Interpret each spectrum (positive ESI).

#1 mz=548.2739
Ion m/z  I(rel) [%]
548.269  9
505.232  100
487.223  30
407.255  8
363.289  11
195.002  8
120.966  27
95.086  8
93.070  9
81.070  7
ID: Probably LPE 22:6, C27H44NO7P, as [M+Na]+. (p = 0.76). Observed at 5.0 min.
Peaks:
m/z 81.070 C6H9+
m/z 93.070 C7H9+
m/z 95.086 C7H11+
m/z 195.002 C3H9NaO6P+
m/z 363.289 C23H39O3+
m/z 407.255 C25H36NaO3+
m/z 487.223 C25H37NaO6P+
m/z 505.232 C25H39NaO7P+
m/z 548.269 precursor

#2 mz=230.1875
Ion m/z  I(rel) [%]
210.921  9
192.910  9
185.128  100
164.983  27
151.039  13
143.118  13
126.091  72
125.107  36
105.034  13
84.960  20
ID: Tentative composition C11H24N3O2+. The call may need more than this one scan. (p = 0.75). Observed at 8.4 min.
Peaks:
m/z 105.034 C7H5O+
m/z 125.107 C7H13N2+
m/z 126.091 C7H12NO+
m/z 143.118 C7H15N2O+
m/z 185.128 C9H17N2O2+

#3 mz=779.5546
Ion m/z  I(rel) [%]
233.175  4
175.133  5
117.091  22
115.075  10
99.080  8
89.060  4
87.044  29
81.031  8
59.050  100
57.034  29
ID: Small ions: 117.091 C6H13O2+, 115.075 C6H11O2+, 87.044 C4H7O2+, 59.050 C3H7O+, 57.034 C3H5O+. Observed at 7.7 min.

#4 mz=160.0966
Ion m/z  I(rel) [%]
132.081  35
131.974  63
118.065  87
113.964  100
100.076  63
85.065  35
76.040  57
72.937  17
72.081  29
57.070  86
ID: The ion is C7H14NO3+. This ion alone may not settle the call. Observed at 8.5 min.

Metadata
Sample origin: Homo sapiens
MS platform: Q Exactive
Preparation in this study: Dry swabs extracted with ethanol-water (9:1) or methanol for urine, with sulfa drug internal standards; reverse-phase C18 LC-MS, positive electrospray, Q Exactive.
Extract: methanol
Material: urine
Method: C18 positive ESI, Q Exactive
Clinical group: healthy
Dataset: Amerindians UrbanizationGradient
Keywords: feces, urine, skin, urban
